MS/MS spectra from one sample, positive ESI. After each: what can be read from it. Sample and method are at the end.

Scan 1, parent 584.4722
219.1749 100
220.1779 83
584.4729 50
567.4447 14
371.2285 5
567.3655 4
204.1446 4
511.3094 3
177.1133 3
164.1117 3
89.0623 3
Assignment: C30H66NO9+; most likely C30H62O9 as [M+NH4]+. No structure assigned. This scan alone may not settle the call. RT 145 s.
Assigned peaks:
- 584.4729 = C30H66NO9+ precursor
- 567.4447 = C30H63O9+ (loss of NH3)
- 371.2285 = C16H35O9+
- 219.1749 = C15H23O+
Ranked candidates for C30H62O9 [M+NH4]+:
- 27% CCCCCCCCCCCCCCOCCOCCOCCOCCOCCOCCOCCOCCO
- 3% CCCCCCCCCCCCC(C)OCCOCCOCCOCCOCCOCCOCCOCCO (in silico)
- 70% other

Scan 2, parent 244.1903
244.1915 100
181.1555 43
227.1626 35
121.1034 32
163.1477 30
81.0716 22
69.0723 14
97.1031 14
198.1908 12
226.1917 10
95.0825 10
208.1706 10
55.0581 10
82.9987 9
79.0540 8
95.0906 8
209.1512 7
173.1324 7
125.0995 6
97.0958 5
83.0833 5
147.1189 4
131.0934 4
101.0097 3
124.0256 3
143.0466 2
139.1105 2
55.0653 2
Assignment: Tentative composition C13H26NO3+. This spectrum alone may not be enough to confirm it. RT 194 s.

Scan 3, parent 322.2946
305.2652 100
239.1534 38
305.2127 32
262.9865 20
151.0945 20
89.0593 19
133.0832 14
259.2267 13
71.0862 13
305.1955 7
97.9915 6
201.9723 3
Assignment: Tentative composition C17H40NO4+. This spectrum alone may not be enough to confirm it. RT 91 s.

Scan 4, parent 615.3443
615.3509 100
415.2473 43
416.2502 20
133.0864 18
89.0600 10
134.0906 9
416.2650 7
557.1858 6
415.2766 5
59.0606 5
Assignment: Fragments with one fitting formula: 133.0864 C6H13O3+, 89.0600 C4H9O2+, 59.0606 C2H7N2+. RT 105 s.

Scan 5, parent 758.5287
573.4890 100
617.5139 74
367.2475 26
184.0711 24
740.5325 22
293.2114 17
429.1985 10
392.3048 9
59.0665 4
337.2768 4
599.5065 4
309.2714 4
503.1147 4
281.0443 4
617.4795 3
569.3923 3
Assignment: Tentative composition C41H77NO9P+. RT 298 s.
Assigned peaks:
- 617.5139 = C39H69O5+ (loss of C2H8NO4P)
- 599.5065 = C39H67O4+ (loss of C2H10NO5P)
- 573.4890 = C37H65O4+ (loss of C4H12NO5P)
- 367.2475 = C21H35O5+
- 293.2114 = C18H29O3+

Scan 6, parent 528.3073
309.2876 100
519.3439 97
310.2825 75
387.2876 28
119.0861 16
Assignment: Precursor loses C2H8NO4P to 387.2876. Fragments with one fitting formula: 119.0861 C9H11+. RT 87 s.

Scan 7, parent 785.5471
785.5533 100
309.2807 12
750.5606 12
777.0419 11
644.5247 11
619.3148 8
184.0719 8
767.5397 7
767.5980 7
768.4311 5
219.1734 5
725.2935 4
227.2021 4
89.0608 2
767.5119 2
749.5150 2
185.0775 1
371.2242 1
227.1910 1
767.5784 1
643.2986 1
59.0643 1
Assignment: Precursor loses H2O to 767.5397. Fragments with one fitting formula: 89.0608 C4H9O2+. RT 295 s.

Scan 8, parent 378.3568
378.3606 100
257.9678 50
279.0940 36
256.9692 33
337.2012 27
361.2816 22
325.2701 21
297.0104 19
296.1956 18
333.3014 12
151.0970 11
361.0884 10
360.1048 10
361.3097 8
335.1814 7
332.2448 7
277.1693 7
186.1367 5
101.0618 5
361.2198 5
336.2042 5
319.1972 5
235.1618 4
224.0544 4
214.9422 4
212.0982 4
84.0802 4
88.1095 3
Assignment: Precursor loses C2H7N to 333.3014. Fragments with one fitting formula: 84.0802 C5H10N+. RT 137 s.

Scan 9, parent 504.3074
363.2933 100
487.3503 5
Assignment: Tentative composition C25H47NO7P+. This scan alone may not settle the call. RT 94 s.

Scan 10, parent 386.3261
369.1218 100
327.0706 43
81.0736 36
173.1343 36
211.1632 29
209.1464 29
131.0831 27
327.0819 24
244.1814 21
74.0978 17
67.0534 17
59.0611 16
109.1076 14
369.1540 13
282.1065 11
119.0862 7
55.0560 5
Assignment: Fragments with one fitting formula: 119.0862 C9H11+, 59.0611 C2H7N2+. RT 182 s.

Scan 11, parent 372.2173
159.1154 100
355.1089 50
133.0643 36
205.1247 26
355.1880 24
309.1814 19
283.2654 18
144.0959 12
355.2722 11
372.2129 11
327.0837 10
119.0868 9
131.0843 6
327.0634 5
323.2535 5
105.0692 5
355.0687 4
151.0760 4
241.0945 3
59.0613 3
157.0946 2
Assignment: Fragments with one fitting formula: 119.0868 C9H11+, 105.0692 C8H9+. RT 94 s.

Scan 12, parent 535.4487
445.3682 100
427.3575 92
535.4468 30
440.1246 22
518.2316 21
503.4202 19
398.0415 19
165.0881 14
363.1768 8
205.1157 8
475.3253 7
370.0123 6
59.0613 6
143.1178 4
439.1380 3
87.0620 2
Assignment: Fragments with one fitting formula: 59.0613 C2H7N2+. Ranked ion formulas (unconfirmed): C32H59N2O4+, score 0.14. RT 231 s.

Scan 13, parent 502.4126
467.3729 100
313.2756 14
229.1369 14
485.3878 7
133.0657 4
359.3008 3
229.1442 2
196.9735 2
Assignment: Tentative composition C28H56NO6+. RT 226 s.
Assigned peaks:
- 467.3729 = C28H51O5+ (loss of H2O + NH3)
- 313.2756 = C19H37O3+ (loss of C9H19NO3)

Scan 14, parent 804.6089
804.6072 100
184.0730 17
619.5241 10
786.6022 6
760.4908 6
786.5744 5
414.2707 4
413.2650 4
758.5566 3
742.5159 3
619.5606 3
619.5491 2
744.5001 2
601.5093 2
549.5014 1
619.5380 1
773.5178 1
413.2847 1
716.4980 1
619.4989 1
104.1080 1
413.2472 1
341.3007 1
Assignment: Precursor loses H2O to 786.6022. Fragments with one fitting formula: 104.1080 C5H14NO+. RT 313 s.

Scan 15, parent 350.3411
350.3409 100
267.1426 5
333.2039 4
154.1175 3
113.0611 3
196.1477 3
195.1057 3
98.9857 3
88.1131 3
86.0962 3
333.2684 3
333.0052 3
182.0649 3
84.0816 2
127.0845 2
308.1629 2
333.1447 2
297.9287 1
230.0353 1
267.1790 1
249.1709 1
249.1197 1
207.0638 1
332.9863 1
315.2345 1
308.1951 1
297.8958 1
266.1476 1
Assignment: Fragments with one fitting formula: 88.1131 C5H14N+, 86.0962 C5H12N+, 84.0816 C5H10N+. RT 264 s.

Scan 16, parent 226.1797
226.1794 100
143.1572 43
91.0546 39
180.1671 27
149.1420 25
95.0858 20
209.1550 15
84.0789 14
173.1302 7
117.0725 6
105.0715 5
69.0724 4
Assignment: Tentative composition C13H24NO2+. RT 181 s.

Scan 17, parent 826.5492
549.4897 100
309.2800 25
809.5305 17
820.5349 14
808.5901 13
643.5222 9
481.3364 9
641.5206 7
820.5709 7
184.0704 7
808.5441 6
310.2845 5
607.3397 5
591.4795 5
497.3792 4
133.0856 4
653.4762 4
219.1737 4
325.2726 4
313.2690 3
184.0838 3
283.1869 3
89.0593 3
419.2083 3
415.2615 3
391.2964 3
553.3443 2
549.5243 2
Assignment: Likely the lipid PI 32:1 (C41H77O13P, [M+NH4]+). This scan alone may not settle the call. RT 314 s.
Assigned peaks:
- 591.4795 = C33H68O6P+
- 549.4897 = C35H65O4+
- 497.3792 = C29H54O4P+
- 481.3364 = C24H49O9+
- 309.2800 = C20H37O2+
- 133.0856 = C6H13O3+

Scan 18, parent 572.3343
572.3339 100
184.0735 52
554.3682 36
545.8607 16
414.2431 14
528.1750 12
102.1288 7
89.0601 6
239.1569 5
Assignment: Tentative composition C29H51NO8P+. RT 81 s.
Assigned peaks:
- 572.3339 = C29H51NO8P+ precursor
- 414.2431 = C21H37NO5P+ (loss of C8H14O3)
- 184.0735 = C5H15NO4P+
- 102.1288 = C6H16N+

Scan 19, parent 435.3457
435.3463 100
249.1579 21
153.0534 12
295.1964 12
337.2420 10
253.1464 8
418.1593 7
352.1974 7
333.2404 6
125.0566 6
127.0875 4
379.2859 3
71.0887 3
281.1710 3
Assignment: Precursor loses C4H8 to 379.2859. Fragments with one fitting formula: 127.0875 C6H11N2O+. RT 268 s.

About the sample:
Method: positive ion mode
Run type: pooled QC
Title: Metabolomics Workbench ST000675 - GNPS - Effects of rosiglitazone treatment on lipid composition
